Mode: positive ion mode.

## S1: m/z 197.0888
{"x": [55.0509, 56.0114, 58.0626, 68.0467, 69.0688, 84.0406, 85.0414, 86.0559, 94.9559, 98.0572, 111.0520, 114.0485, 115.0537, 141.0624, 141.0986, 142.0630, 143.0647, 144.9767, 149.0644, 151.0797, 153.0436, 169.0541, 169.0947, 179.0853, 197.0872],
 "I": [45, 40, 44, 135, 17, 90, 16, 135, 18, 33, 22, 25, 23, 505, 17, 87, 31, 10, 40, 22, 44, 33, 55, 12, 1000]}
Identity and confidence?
Precursor loses CO to 169.0947, C5H7NO3 to 68.0467. Small ions: 56.0114 C2H2NO+. Formula: undetermined. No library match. Retention time: 0.7 min.

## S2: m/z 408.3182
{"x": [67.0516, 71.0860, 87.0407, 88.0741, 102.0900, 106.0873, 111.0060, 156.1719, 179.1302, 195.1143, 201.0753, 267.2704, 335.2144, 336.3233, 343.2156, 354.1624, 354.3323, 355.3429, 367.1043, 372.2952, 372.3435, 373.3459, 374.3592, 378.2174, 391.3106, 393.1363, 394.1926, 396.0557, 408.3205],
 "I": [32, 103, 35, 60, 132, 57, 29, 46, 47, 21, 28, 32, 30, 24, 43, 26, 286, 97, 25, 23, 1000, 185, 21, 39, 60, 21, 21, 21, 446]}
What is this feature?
Precursor loses HCl to 372.3435. Small ions: 106.0873 C4H12NO2+, 88.0741 C4H10NO+, 71.0860 C5H11+. Formula: undetermined. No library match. Retention time: 2.2 min.

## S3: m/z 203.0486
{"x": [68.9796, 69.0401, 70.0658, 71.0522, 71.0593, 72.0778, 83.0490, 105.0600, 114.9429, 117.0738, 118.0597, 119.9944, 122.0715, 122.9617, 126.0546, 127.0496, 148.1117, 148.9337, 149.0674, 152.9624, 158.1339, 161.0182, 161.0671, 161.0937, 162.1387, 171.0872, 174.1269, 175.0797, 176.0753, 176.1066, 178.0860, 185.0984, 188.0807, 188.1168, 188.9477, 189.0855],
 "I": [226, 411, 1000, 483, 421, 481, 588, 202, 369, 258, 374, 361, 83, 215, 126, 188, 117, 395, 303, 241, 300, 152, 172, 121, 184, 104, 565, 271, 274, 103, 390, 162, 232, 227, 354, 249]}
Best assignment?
Small ions: 71.0593 C3H7N2+, 70.0658 C4H8N+. Often a marker: 70.0658 (proline immonium); isomers are possible. Formula: undetermined. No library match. Retention time: 0.4 min.

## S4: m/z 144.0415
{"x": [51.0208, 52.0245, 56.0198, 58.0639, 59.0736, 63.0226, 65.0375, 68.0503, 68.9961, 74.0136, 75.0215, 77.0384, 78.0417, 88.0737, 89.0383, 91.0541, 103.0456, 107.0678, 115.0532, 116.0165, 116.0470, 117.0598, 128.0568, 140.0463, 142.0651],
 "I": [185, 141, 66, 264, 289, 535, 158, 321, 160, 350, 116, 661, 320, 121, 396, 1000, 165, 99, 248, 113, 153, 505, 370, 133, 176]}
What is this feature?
Precursor loses CO to 116.0470. Small ions: 91.0541 C7H7+, 77.0384 C6H5+, 68.0503 C4H6N+. Often a marker: 91.0541 (benzyl or tropylium); isomers are possible. Formula: undetermined. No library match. Retention time: 1.9 min.

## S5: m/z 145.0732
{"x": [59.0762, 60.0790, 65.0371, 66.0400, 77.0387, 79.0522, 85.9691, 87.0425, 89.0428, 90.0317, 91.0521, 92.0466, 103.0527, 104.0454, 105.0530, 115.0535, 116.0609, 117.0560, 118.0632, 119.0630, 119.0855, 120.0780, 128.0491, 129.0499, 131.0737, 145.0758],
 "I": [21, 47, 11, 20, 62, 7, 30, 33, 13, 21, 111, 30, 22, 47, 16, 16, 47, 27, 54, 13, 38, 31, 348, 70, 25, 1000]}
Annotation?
Precursor loses HCN to 118.0632. Small ions: 87.0425 C4H7O2+, 77.0387 C6H5+. Formula: undetermined. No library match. Retention time: 1.6 min.

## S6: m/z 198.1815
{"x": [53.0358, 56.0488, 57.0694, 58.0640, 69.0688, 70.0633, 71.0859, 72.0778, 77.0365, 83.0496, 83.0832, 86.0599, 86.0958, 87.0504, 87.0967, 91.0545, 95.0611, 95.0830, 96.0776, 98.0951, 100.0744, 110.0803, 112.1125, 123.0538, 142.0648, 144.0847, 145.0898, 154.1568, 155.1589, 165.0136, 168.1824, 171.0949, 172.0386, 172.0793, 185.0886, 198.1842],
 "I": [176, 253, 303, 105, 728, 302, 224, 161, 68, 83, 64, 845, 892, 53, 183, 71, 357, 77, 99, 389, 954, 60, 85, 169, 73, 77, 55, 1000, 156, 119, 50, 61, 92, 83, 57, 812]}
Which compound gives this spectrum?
Small ions: 70.0633 C4H8N+. Often a marker: 70.0633 (proline immonium); isomers are possible. Formula: undetermined. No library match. Retention time: 1.4 min.

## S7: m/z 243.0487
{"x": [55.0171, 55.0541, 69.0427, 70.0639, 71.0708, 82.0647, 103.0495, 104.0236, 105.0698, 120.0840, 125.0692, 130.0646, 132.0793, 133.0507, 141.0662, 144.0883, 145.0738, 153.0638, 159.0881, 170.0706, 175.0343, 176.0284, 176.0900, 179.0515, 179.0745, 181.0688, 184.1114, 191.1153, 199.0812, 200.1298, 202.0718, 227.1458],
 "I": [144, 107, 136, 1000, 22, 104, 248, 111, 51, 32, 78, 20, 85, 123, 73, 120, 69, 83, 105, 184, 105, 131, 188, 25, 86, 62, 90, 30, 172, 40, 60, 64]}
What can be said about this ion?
Small ions: 105.0698 C8H9+, 55.0541 C4H7+, 55.0171 C3H3O+. Formula: undetermined. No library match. Retention time: 1.6 min.

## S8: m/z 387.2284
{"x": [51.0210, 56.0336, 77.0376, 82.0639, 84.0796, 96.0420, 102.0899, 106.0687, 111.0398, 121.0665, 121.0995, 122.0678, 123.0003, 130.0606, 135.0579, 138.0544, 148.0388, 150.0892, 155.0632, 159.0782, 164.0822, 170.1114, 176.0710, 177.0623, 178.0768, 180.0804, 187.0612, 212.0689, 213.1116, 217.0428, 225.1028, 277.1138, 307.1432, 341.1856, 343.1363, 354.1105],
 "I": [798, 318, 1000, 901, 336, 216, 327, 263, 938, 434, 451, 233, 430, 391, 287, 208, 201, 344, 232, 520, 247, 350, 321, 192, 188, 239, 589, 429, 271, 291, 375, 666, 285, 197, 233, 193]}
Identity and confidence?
Precursor loses C2H6O to 341.1856. Small ions: 84.0796 C5H10N+. Often a marker: 84.0796 (lysine or pipecolate immonium); isomers are possible. Formula: undetermined. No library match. Retention time: 1.6 min.

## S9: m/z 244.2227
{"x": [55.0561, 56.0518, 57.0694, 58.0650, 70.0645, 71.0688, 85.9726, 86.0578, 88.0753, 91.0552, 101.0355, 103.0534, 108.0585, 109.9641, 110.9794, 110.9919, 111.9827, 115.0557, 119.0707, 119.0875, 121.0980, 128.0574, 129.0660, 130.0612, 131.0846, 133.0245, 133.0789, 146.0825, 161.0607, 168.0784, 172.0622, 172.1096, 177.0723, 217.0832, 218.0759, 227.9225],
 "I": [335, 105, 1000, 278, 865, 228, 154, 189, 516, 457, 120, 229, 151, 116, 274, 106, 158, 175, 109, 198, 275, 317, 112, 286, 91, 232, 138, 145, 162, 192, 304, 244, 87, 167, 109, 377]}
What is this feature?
Formula: undetermined. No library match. Retention time: 1.8 min.

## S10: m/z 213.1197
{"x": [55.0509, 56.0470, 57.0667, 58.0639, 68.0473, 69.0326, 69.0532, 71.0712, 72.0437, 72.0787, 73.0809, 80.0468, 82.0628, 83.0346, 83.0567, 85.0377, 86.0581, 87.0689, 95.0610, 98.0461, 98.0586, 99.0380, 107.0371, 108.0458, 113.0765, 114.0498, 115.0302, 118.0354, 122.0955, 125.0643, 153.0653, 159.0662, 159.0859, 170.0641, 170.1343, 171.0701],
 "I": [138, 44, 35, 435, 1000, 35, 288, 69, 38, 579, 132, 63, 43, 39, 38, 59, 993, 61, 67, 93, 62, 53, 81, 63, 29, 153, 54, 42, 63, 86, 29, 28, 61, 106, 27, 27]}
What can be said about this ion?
Likely formula C10H16N2O3 ([M+H]+, ion C10H17N2O3+). Retention time: 0.7 min.

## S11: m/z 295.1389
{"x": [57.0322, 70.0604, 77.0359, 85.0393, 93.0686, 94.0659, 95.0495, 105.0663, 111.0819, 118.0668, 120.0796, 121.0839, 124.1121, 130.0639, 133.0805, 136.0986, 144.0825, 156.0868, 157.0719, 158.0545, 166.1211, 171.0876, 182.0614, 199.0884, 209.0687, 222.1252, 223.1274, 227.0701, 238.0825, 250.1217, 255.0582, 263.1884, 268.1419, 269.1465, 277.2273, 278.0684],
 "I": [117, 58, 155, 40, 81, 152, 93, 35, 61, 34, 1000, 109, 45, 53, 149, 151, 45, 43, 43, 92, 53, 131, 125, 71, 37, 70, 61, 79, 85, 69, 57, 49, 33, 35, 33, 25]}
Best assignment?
Small ions: 94.0659 C6H8N+, 57.0322 C3H5O+. Candidate ion formulas, none certain: C13H19N4O4+ (score 0.15, explains 71%). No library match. Retention time: 1.6 min.

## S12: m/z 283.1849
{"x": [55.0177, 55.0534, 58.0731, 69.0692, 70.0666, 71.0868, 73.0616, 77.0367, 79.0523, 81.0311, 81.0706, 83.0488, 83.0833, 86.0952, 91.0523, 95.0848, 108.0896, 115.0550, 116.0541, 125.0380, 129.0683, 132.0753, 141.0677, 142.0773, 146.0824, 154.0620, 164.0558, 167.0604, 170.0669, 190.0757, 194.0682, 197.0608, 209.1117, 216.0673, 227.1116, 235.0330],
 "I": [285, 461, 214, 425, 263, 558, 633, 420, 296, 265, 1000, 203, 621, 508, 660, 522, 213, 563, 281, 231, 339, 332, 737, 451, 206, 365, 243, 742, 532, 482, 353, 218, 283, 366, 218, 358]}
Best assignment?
Small ions: 86.0952 C5H12N+, 81.0706 C6H9+, 71.0868 C5H11+, 69.0692 C5H9+, 55.0534 C4H7+, 55.0177 C3H3O+. Often a marker: 86.0952 (leucine or isoleucine immonium); isomers are possible. Formula: undetermined. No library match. Retention time: 1.8 min.

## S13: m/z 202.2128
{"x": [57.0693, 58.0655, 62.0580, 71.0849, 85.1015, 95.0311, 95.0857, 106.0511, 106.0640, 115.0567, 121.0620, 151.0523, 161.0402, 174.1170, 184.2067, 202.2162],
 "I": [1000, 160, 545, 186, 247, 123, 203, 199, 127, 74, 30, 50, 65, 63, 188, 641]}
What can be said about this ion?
Formula: undetermined. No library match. Retention time: 1.7 min.

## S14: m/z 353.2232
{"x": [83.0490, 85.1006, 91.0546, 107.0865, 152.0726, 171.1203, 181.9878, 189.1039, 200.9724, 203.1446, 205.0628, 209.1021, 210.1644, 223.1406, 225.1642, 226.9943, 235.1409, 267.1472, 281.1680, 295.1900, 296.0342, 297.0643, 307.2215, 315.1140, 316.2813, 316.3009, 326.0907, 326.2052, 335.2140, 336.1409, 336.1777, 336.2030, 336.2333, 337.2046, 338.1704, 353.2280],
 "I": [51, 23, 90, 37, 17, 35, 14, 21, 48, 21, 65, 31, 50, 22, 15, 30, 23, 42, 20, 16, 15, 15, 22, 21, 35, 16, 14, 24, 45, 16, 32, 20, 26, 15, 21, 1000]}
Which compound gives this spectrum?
Precursor loses H2O to 335.2140. Small ions: 107.0865 C8H11+, 91.0546 C7H7+, 85.1006 C6H13+. Often a marker: 91.0546 (benzyl or tropylium); isomers are possible. Formula: undetermined. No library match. Retention time: 1.9 min.

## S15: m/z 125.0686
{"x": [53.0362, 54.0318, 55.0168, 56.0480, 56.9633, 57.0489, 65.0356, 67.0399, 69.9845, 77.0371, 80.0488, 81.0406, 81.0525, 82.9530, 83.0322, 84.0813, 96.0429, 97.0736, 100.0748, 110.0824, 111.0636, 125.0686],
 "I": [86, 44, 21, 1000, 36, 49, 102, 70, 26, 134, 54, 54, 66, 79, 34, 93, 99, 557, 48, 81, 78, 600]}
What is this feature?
Precursor loses CO to 97.0736. Small ions: 56.0480 C3H6N+. Formula: undetermined. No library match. Retention time: 0.7 min.

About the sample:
Source: Antarctic bacteria
MS platform: Agilent QTOF
Study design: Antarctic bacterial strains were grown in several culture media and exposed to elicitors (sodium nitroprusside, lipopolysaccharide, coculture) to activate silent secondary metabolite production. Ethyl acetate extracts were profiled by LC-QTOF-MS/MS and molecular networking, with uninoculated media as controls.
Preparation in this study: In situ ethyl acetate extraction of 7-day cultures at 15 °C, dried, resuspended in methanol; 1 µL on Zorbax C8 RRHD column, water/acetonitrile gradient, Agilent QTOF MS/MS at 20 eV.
This injection: treatment: sodium nitroprusside (SNP); medium: YEME
Project: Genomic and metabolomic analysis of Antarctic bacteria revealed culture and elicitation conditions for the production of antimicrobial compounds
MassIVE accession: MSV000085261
